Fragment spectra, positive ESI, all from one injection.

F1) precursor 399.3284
MAIN PEAKS:
69.0702 [C5H9+]; 81.0702 [C6H9+]; 93.0700 [C7H9+]; 95.0856 [C7H11+]; 107.0858 [C8H11+]; 109.1013 [C8H13+]; 119.0854 [C9H11+]; 121.1012 [C9H13+]; 133.1011 [C10H13+]; 145.1014 [C11H13+]; 147.1169 [C11H15+]; 159.1168 [C12H15+]; 280.2634; 357.2035; 358.2067; 359.2193; 381.3184; 399.3306 [C27H43O2+ precursor]
Annotation?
The ion is C27H43O2+. Class: Steroids and steroid derivatives. A better scan would help confirm this. (p = 0.91). tR 255 s.
Structure candidates for C27H42O2 [M+H]+, most likely first: C=C(CCCC(C)C)C1CCC2C3=CC(O)C4CC(=O)CCC4(C)C3CCC12C (14%) | 9,10-seco-5,7,10(19),22-cholestatetraene-1,3-diol, C=C1C(=CC=C2CCCC3(C)C2CCC3C(C)C=CCC(C)C)CC(O)CC1O (4%) | something else (82%)

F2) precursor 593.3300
MAIN PEAKS:
180.1021 [C10H14NO2+]
OTHER PEAKS:
136.1122 [C9H14N+]; 181.1055; 259.1805 [C16H23N2O+]; 299.1751 [C18H23N2O2+]; 300.1808; 301.1544 [C17H21N2O3+]; 302.1581; 303.1695 [C17H23N2O3+]; 347.1604 [C18H23N2O5+]
What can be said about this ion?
[M+H]+ of C33H44N4O6; best candidate, uncertain: Urobilinogen, CCC1=C(C)C(Cc2[nH]c(Cc3[nH]c(CC4NC(=O)C(C)=C4CC)c(C)c3CCC(=O)O)c(CCC(=O)O)c2C)NC1=O. Class: Tetrapyrroles and derivatives. (p = 0.60). tR 263 s.
Structure candidates for C33H44N4O6 [M+H]+, most likely first: Urobilinogen, CCC1=C(C)C(Cc2[nH]c(Cc3[nH]c(CC4NC(=O)C(C)=C4CC)c(C)c3CCC(=O)O)c(CCC(=O)O)c2C)NC1=O (60%) | CCC1=C(C)C(Cc2[nH]c(Cc3[nH]c(CC4NC(=O)C(CC)=C4C)c(C)c3CCC(=O)O)c(CCC(=O)O)c2C)NC1=O (8%) | something else (32%)

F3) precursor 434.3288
MAIN PEAKS:
69.0703 [C5H9+]; 81.0702 [C6H9+]; 93.0700 [C7H9+]; 95.0856 [C7H11+]; 107.0857 [C8H11+]; 109.1013 [C8H13+]; 119.0855 [C9H11+]; 121.1012 [C9H13+]; 125.0963 [C8H13O+]; 133.1016 [C10H13+]; 135.1169 [C10H15+]; 145.1014 [C11H13+]; 147.1171 [C11H15+]; 159.1170 [C12H15+]; 227.1271 [C12H19O4+]; 389.2687 [C24H37O4+ loss of C2H7N]; 397.3131; 415.3267
Best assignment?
Best ion formula, uncertain: C26H44NO4+. This ion alone may not settle the call. (p = 0.66). tR 257 s.

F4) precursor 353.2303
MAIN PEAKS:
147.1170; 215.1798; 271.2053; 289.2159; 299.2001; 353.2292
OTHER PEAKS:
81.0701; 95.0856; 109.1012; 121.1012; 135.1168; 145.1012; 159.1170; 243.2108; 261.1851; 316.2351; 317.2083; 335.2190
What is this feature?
Precursor loses H2O to 335.2190, 2 H2O to 317.2083, 3 H2O to 299.2001, CH2O2 + H2O to 289.2159. Candidate ion formulas, none certain: C20H33O5+, score 0.54. If C20H33O5+: assigned ions: 299.2001 C20H27O2+, 289.2159 C19H29O2+, 271.2053 C19H27O+, 261.1851 C17H25O2+, 243.2108 C18H27+, 215.1798 C16H23+, 159.1170 C12H15+, 147.1170 C11H15+, 145.1012 C11H13+, 135.1168 C10H15+, 121.1012 C9H13+, 109.1012 C8H13+, 95.0856 C7H11+, 81.0701 C6H9+. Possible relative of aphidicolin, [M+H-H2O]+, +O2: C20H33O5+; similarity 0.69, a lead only. tR 251 s.

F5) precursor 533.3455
MAIN PEAKS:
533.3510 [C31H49O7+ precursor]
OTHER PEAKS:
69.0704 [C5H9+]; 81.0702 [C6H9+]; 93.0701 [C7H9+]; 95.0857 [C7H11+]; 105.0702 [C8H9+]; 107.0857 [C8H11+]; 109.1014 [C8H13+]; 119.0855 [C9H11+]; 121.1015 [C9H13+]; 125.0962 [C8H13O+]; 145.1014 [C11H13+]; 147.1164 [C11H15+]; 159.1170 [C12H15+]; 275.2008 [C18H27O2+]; 315.1945 [C20H27O3+]; 463.2371; 515.3344 [C31H47O6+ loss of H2O]
Best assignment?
Best ion formula, uncertain: C31H49O7+. (p = 0.64). tR 254 s.

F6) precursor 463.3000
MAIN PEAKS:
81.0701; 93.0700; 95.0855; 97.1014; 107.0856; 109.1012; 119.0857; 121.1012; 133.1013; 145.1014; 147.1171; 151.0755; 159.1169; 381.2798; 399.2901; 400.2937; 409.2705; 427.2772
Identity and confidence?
Precursor loses 2 H2O to 427.2772, 3 H2O to 409.2705. Small ions: 159.1169 C12H15+, 147.1171 C11H15+, 145.1014 C11H13+, 133.1013 C10H13+, 121.1012 C9H13+, 119.0857 C9H11+, 109.1012 C8H13+, 107.0856 C8H11+, 97.1014 C7H13+, 95.0855 C7H11+, 93.0700 C7H9+, 81.0701 C6H9+. tR 260 s.

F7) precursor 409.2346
MAIN PEAKS:
107.0493 [C7H7O+]; 147.1171 [C11H15+]; 159.1171 [C12H15+]; 337.2524; 355.2638; 356.2670; 373.2735; 409.2353 [C24H34NaO4+ precursor]
OTHER PEAKS:
81.0702 [C6H9+]; 95.0857 [C7H11+]; 109.1013 [C8H13+]; 133.1013 [C10H13+]; 135.1169 [C10H15+]; 161.1327 [C12H17+]; 173.1325 [C13H17+]; 179.0341 [C9H7O4+]; 257.0808; 273.0759
Which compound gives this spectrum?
Best ion formula, uncertain: C24H34NaO4+. (p = 0.60). tR 251 s.

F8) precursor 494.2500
MAIN PEAKS:
131.0857 [C10H11+]; 133.1013 [C10H13+]; 136.0759 [C8H10NO+]; 149.0965 [C10H13O+]; 182.0813 [C9H12NO3+]; 285.1847 [C19H25O2+]; 447.2425 [C28H33NO4+•]; 465.2532 [C28H35NO5+•]
OTHER PEAKS:
81.0702 [C6H9+]; 95.0856 [C7H11+]; 107.0858 [C8H11+]; 109.1014 [C8H13+]; 121.1014 [C9H13+]; 145.1015 [C11H13+]; 165.0550 [C9H9O3+]; 286.1883; 423.2871; 448.2485 [C28H34NO4+ loss of CH2O2]
Annotation?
C29H36NO6+; most likely C29H35NO6 as [M+H]+. No structure assigned. (p = 0.75). tR 258 s.

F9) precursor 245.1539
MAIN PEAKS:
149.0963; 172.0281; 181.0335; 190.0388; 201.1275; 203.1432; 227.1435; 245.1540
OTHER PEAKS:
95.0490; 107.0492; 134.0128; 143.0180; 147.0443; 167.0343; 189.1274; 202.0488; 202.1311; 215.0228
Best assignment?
The ion is C16H21O2+. A better scan would help confirm this. tR 261 s.

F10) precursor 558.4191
MAIN PEAKS:
59.0497 [C3H7O+]; 117.0912 [C6H13O2+]
OTHER PEAKS:
57.0341 [C3H5O+]; 60.0530; 109.1012; 115.0757; 175.1333 [C9H19O3+]; 233.1747; 447.3495
Which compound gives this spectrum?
Likely PPG (9), CC(O)COC(C)COC(C)COC(C)COC(C)COC(C)COC(C)COC(C)COC(C)CO (C27H56O10, [M+NH4]+). Class: Organooxygen compounds. (p = 0.89). tR 258 s.
Structure candidates for C27H56O10 [M+NH4]+, most likely first: PPG (9), CC(O)COC(C)COC(C)COC(C)COC(C)COC(C)COC(C)COC(C)COC(C)CO (89%) | something else (11%)

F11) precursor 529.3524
MAIN PEAKS:
529.3525 [C32H49O6+ precursor]
OTHER PEAKS:
75.0268; 81.0703 [C6H9+]; 95.0859 [C7H11+]; 107.0860 [C8H11+]; 109.1018 [C8H13+]; 119.0860 [C9H11+]; 121.1014 [C9H13+]; 133.1017 [C10H13+]; 137.0600 [C8H9O2+]; 159.1177 [C12H15+]; 191.1052; 207.0997; 345.2415 [C22H33O3+]; 361.2376 [C22H33O4+]; 377.2296; 511.3398 [C32H47O5+ loss of H2O]; 512.3451
Which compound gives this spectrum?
Best ion formula, uncertain: C32H49O6+. (p = 0.79). tR 263 s.

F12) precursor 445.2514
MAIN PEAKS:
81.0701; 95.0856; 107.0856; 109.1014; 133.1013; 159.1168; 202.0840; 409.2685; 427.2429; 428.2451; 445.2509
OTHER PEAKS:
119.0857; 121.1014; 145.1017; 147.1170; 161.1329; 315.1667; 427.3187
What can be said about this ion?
Precursor loses H2O to 427.2429. Small ions: 161.1329 C12H17+, 159.1168 C12H15+, 147.1170 C11H15+, 145.1017 C11H13+, 133.1013 C10H13+, 121.1014 C9H13+, 119.0857 C9H11+, 109.1014 C8H13+, 107.0856 C8H11+, 95.0856 C7H11+, 81.0701 C6H9+. tR 252 s.

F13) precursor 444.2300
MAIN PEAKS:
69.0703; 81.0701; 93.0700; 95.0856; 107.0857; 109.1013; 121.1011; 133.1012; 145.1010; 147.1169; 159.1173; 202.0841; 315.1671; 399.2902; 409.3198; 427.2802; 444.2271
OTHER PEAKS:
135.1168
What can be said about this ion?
Small ions: 159.1173 C12H15+, 147.1169 C11H15+, 145.1010 C11H13+, 135.1168 C10H15+, 133.1012 C10H13+, 121.1011 C9H13+, 109.1013 C8H13+, 107.0857 C8H11+, 95.0856 C7H11+, 93.0700 C7H9+, 81.0701 C6H9+, 69.0703 C5H9+. tR 256 s.

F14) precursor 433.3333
MAIN PEAKS:
81.0701 [C6H9+]; 93.0700 [C7H9+]; 95.0856 [C7H11+]; 107.0856 [C8H11+]; 109.1014 [C8H13+]; 119.0855 [C9H11+]; 121.1014 [C9H13+]; 133.1015 [C10H13+]; 135.1166 [C10H15+]; 147.1168 [C11H15+]; 149.1331 [C11H17+]; 159.1168 [C12H15+]; 161.1330 [C12H17+]; 215.1794 [C16H23+]; 313.1783; 397.3133; 414.3065; 415.3238
What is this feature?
The ion is C27H45O4+. (p = 1.00). tR 263 s.
Structure candidates for C27H44O4 [M+H]+, most likely first: Calcitetrol, C=C1C(=CC=C2CCCC3(C)C2CCC3C(C)CCC(O)C(C)(C)O)CC(O)CC1O (27%) | C=C1CCC(O)CC1=CC=C1CCCC2(C)C1CCC2C(C)CCC(O)C(C)(O)CO (5%) | 1alpha,23S,25-trihydroxycholecalciferol, C=C1C(=CC=C2CCCC3(C)C2CCC3C(C)CC(O)CC(C)(C)O)CC(O)CC1O (4%) | something else (64%)

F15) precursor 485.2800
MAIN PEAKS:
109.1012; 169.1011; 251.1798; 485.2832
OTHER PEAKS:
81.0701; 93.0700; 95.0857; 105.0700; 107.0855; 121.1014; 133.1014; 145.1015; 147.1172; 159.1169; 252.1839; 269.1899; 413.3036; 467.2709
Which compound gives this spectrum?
Precursor loses H2O to 467.2709. Candidate ion formulas, none certain: C31H37N2O3+, score 0.70; C29H42O4P+, score 0.21. If right, neutral C31H36N2O3, [M+H]+. If C31H37N2O3+: main product ions: 467.2709 C31H35N2O2+, 269.1899 C19H25O+, 251.1798 C19H23+, 169.1011 C13H13+, 159.1169 C12H15+, 147.1172 C11H15+, 145.1015 C11H13+, 133.1014 C10H13+, 121.1014 C9H13+, 109.1012 C8H13+, 107.0855 C8H11+, 105.0700 C8H9+, 95.0857 C7H11+, 93.0700 C7H9+, 81.0701 C6H9+. tR 259 s.

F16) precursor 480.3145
MAIN PEAKS:
75.0266 [C3H7S+]; 92.0530 [C3H10NS+]; 335.2371 [C24H31O+]; 444.2933 [C27H42NO2S+ loss of 2 H2O]; 462.3040 [C27H44NO3S+ loss of H2O]
OTHER PEAKS:
180.1021 [C10H14NO2+]; 188.0708 [C11H10NO2+]; 209.1328 [C16H17+]; 227.1433 [C16H19O+]; 235.1484 [C18H19+]; 317.2266 [C24H29+]; 335.1905; 336.2401; 353.2476 [C24H33O2+]; 426.2827 [C27H40NOS+ loss of 3 H2O]; 445.2967; 463.3078; 480.3144 [C27H46NO4S+ precursor]
What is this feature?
[M+H]+ of C27H45NO4S; a weak lead is CSCCNC(=O)CCC(C)C1CCC2C3C(=O)CC4CC(O)CCC4(C)C3CC(O)C12C or something close to it. Class: Steroids and steroid derivatives. (p = 0.52). tR 251 s.
Structure candidates for C27H45NO4S [M+H]+, most likely first: CSCCNC(=O)CCC(C)C1CCC2C3C(=O)CC4CC(O)CCC4(C)C3CC(O)C12C (32%) | something else (68%)

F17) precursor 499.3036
MAIN PEAKS:
499.3027 [C28H44NaO6+ precursor]
OTHER PEAKS:
69.0702 [C5H9+]; 81.0702 [C6H9+]; 95.0856 [C7H11+]; 107.0854 [C8H11+]; 109.1013 [C8H13+]; 121.1012 [C9H13+]; 126.0219; 133.1012 [C10H13+]; 149.0963 [C10H13O+]; 149.1324 [C11H17+]; 159.1171 [C12H15+]; 161.1329 [C12H17+]; 180.1023; 464.2834; 465.2866; 481.2927 [C28H42NaO5+ loss of H2O]; 482.2970
Annotation?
C28H44NaO6+; most likely C28H44O6 as [M+Na]+. No structure assigned. (p = 0.87). tR 262 s.

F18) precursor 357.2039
MAIN PEAKS:
335.1894; 339.1931 [C20H28NaO3+ loss of H2O]; 357.2043 [C20H30NaO4+ precursor]
OTHER PEAKS:
81.0702 [C6H9+]; 93.0702 [C7H9+]; 95.0857 [C7H11+]; 107.0856 [C8H11+]; 109.1016 [C8H13+]; 119.0856 [C9H11+]; 121.1010 [C9H13+]; 133.1014 [C10H13+]; 135.1170 [C10H15+]; 147.1171 [C11H15+]; 159.1171 [C12H15+]; 160.1207; 161.0962 [C11H13O+]; 161.1332 [C12H17+]; 317.1791
What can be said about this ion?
C20H30NaO4+; most likely C20H30O4 as [M+Na]+. No structure assigned. (p = 0.89). tR 250 s.

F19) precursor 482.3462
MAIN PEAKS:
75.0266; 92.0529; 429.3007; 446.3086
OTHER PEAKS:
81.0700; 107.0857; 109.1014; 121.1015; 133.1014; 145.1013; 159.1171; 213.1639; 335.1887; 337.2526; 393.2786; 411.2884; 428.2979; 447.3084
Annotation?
Best ion formula, uncertain: C27H48NO6+. A better scan would help confirm this. Much of the strong signal is not assigned to this ion. tR 263 s.

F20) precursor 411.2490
MAIN PEAKS:
411.2503 [C24H36NaO4+ precursor]
OTHER PEAKS:
81.0702 [C6H9+]; 93.0699 [C7H9+]; 95.0856 [C7H11+]; 107.0857 [C8H11+]; 109.1015 [C8H13+]; 119.0854 [C9H11+]; 121.1013 [C9H13+]; 133.1016 [C10H13+]; 135.1172 [C10H15+]; 145.1013 [C11H13+]; 147.1167 [C11H15+]; 157.1012 [C12H13+]; 159.1167 [C12H15+]; 173.1326 [C13H17+]; 369.2047 [C21H30NaO4+ loss of C3H6]; 370.2073; 371.1831
What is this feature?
C24H36NaO4+; most likely C24H36O4 as [M+Na]+. No structure assigned. (p = 0.76). tR 255 s.

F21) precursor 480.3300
MAIN PEAKS:
159.1171 [C12H15+]; 409.2737 [C27H37O3+ loss of H9NO3]; 410.2772; 427.2814
OTHER PEAKS:
75.0266; 81.0702 [C6H9+]; 95.0856 [C7H11+]; 107.0856 [C8H11+]; 109.1014 [C8H13+]; 133.1014 [C10H13+]; 145.1013 [C11H13+]; 147.1170 [C11H15+]; 149.0962 [C10H13O+]; 161.1327 [C12H17+]; 173.1329 [C13H17+]; 199.1482 [C15H19+]; 253.1950 [C19H25+]; 428.2850
Annotation?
C27H46NO6+; most likely C27H42O6 as [M+NH4]+. No structure assigned. Class: Steroids and steroid derivatives. (p = 0.84). tR 259 s.

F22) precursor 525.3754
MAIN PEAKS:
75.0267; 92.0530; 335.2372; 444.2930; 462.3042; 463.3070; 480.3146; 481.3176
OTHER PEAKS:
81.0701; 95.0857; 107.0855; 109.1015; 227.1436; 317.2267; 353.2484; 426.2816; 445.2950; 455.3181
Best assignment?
Small ions: 109.1015 C8H13+, 107.0855 C8H11+, 95.0857 C7H11+, 81.0701 C6H9+. tR 251 s.

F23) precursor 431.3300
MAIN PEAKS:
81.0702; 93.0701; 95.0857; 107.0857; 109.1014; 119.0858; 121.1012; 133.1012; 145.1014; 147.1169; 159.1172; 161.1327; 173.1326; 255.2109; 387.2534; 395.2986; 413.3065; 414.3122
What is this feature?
Small ions: 173.1326 C13H17+, 161.1327 C12H17+, 159.1172 C12H15+, 147.1169 C11H15+, 145.1014 C11H13+, 133.1012 C10H13+, 121.1012 C9H13+, 119.0858 C9H11+, 109.1014 C8H13+, 107.0857 C8H11+, 95.0857 C7H11+, 93.0701 C7H9+, 81.0702 C6H9+. tR 253 s.

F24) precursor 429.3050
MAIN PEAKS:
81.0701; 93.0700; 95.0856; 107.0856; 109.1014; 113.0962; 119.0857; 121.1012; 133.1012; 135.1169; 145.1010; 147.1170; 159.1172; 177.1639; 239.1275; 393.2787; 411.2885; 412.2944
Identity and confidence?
Small ions: 159.1172 C12H15+, 147.1170 C11H15+, 145.1010 C11H13+, 135.1169 C10H15+, 133.1012 C10H13+, 121.1012 C9H13+, 119.0857 C9H11+, 109.1014 C8H13+, 107.0856 C8H11+, 95.0856 C7H11+, 93.0700 C7H9+, 81.0701 C6H9+. tR 262 s.

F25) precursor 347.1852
MAIN PEAKS:
95.0857 [C7H11+]; 267.1744 [C19H23O+ loss of CH4O4]; 303.1929; 347.1832 [C20H27O5+ precursor]
OTHER PEAKS:
81.0702 [C6H9+]; 93.0698 [C7H9+]; 107.0856 [C8H11+]; 109.1014 [C8H13+]; 119.0855 [C9H11+]; 121.1012 [C9H13+]; 135.1165 [C10H15+]; 161.1323 [C12H17+]; 283.1704 [C19H23O2+ loss of CH2O2 + H2O]; 295.1689; 301.1792 [C19H25O3+ loss of CH2O2]; 304.1958; 329.1743 [C20H25O4+ loss of H2O]; 331.1906
What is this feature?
The ion is C20H27O5+. (p = 0.98). tR 258 s.

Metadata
Organism: Rattus norvegicus
Mass spectrometer: Q Exactive
Preparation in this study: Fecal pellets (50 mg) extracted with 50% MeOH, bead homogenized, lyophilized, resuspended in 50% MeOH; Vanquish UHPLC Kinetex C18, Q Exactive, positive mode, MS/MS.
Sample metadata: material: feces
Title: ONR RatStudy
Keywords: Sleep Deprivation
